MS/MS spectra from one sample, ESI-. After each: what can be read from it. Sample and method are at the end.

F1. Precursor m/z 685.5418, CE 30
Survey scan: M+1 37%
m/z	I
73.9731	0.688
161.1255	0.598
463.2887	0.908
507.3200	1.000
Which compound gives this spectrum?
Tentative composition C43H73O6-. Another ion of the same compound would help confirm this. Much of the strong signal is not assigned to this ion. RT = 6.6 min

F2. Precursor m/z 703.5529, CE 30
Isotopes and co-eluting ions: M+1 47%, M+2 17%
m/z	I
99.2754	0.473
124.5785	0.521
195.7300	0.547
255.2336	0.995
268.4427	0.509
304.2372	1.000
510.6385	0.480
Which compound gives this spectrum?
Tentative composition C43H75O7-. A better scan would help confirm this. Much of the strong signal is not assigned to this ion. RT = 6.6 min

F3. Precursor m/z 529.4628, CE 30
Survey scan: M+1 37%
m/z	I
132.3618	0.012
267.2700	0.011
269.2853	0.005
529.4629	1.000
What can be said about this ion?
Ion formula C35H61O3-; adduct and structure open. Class: Fatty Acyls. Confidence 0.95. RT = 6.6 min.
Peak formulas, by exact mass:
267.2700: C18H35O-
269.2853: C18H37O-
529.4629: precursor

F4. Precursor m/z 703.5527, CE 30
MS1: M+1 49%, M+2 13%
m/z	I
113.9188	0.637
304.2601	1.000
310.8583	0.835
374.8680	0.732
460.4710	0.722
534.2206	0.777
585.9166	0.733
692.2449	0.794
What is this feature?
Tentative composition C43H75O7-. A better scan would help confirm this. Much of the strong signal is not assigned to this ion. RT = 6.7 min

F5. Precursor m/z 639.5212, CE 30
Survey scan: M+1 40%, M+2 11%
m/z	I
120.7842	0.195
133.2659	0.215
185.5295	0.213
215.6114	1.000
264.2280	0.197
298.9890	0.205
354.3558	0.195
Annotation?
Reads as inorganic or metal-containing ion. A better scan would help confirm this. Confidence 0.78. RT = 6.7 min

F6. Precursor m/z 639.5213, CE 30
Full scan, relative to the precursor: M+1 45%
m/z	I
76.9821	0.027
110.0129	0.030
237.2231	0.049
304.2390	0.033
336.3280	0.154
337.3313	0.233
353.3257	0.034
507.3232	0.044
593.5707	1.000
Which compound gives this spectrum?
Reads as inorganic or metal-containing ion. A better scan would help confirm this. Confidence 0.78. RT = 6.8 min

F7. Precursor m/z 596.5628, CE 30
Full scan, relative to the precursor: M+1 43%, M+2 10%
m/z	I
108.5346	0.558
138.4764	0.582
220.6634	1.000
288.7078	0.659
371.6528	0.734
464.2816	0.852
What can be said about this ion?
Tentative composition C37H74NO4-. Much of the strong signal is not assigned to this ion. RT = 6.8 min

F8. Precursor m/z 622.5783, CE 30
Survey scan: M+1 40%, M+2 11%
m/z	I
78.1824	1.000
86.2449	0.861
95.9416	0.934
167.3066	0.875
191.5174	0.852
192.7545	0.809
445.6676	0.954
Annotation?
Tentative composition C39H76NO4-. A better scan would help confirm this. Much of the strong signal is not assigned to this ion. RT = 6.8 min

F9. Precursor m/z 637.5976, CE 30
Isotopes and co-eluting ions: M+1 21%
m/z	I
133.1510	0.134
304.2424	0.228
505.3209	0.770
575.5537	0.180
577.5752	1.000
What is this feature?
Tentative composition C40H78NO4-. The selected precursor is its M+1 isotope peak. RT = 6.9 min

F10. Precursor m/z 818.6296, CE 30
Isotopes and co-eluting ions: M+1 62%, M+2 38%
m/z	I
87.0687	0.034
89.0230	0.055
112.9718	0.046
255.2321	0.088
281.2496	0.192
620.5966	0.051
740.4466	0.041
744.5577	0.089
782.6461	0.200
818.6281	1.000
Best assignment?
Tentative composition C45H89NO9P-. A better scan would help confirm this. RT = 6.9 min

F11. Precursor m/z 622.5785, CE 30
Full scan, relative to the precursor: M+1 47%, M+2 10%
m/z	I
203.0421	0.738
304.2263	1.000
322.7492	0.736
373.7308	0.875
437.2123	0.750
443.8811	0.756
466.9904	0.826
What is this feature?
Tentative composition C39H76NO4-. A better scan would help confirm this. Much of the strong signal is not assigned to this ion. RT = 6.9 min

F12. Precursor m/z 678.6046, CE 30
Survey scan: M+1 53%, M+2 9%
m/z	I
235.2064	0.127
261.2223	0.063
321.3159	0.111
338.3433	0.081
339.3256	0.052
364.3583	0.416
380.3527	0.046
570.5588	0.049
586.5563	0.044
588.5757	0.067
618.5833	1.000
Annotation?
A weak lead: Cer 40:2;O2, C40H77NO3, [M+CH3COO]-. Confidence 0.67. RT = 6.9 min.
Peak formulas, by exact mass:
235.2064: C16H27O-
261.2223: C18H29O-
321.3159: C22H41O-
338.3433: C22H44NO-
364.3583: C24H46NO-
380.3527: C24H46NO2-
586.5563: C39H72NO2- (C3H8O3 lost)
618.5833: C40H76NO3- (C2H4O2 lost)

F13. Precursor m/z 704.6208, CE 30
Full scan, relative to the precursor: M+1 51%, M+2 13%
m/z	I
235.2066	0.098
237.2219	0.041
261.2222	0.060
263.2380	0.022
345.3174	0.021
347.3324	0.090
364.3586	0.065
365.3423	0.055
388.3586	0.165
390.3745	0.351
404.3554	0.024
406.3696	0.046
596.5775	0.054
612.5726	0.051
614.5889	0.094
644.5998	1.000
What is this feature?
A weak lead: Cer 42:3;O2, C42H79NO3, [M+CH3COO]-. Confidence 0.61. RT = 6.9 min.
Peak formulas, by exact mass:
235.2066: C16H27O-
237.2219: C16H29O-
261.2222: C18H29O-
347.3324: C24H43O-
364.3586: C24H46NO-
365.3423: C24H45O2-
388.3586: C26H46NO-
390.3745: C26H48NO-
406.3696: C26H48NO2-
596.5775: C41H74NO-
612.5726: C41H74NO2- (C3H8O3 lost)
614.5889: C41H76NO2- (C3H6O3 lost)
644.5998: C42H78NO3- (C2H4O2 lost)

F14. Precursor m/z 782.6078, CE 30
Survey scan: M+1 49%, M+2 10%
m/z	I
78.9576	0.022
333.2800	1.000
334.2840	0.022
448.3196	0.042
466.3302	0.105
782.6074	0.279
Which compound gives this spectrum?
Ion C45H85NO7P-, likely [M-H]- of C45H86NO7P; structure open. Class: Glycerophospholipids. A better scan would help confirm this. Confidence 0.93. RT = 6.9 min.
Peak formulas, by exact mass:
333.2800: C22H37O2-
448.3196: C23H47NO5P-
466.3302: C23H49NO6P-
782.6074: precursor

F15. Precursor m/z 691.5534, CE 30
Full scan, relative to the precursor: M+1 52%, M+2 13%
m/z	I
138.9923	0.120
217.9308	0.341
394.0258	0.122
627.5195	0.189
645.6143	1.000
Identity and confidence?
Reads as inorganic or metal-containing ion. Confidence 0.65. RT = 7.1 min

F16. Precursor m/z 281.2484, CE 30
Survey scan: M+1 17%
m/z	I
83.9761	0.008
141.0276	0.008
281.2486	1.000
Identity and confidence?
Ion formula C18H33O2-; adduct and structure open. May be an in-source fragment. RT = 7.2 min

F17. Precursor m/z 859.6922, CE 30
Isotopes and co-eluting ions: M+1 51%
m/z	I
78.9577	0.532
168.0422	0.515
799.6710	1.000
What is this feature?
Ion C48H96N2O8P-, likely [M+HCOO]- of C47H95N2O6P; structure open. Confidence 0.88. RT = 7.2 min.
Peak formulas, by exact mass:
168.0422: C4H11NO4P-
799.6710: C46H92N2O6P- (C2H4O2 lost)

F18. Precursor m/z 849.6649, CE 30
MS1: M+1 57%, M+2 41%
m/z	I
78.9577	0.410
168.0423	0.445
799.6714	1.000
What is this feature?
Tentative composition C47H95ClN2O6P-. A better scan would help confirm this. RT = 7.2 min

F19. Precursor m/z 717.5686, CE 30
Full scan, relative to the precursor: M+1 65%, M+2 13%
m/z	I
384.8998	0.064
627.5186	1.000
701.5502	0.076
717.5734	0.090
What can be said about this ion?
Tentative composition C44H77O7-. Confidence 0.84. RT = 7.2 min.
Peak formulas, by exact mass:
627.5186: C37H71O7- (C7H6 lost)
717.5734: precursor

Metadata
Organism: Homo sapiens
Mass spectrometer: Thermo Q Exactive HF hybrid Orbitrap
Treatment: fatty acid supplementation
Time: 12 days
Method: reversed phase C18, negative mode
Genotype: HADHA mutant
Material: iPSC-derived cardiomyocytes
Mass range: lowmz
Study: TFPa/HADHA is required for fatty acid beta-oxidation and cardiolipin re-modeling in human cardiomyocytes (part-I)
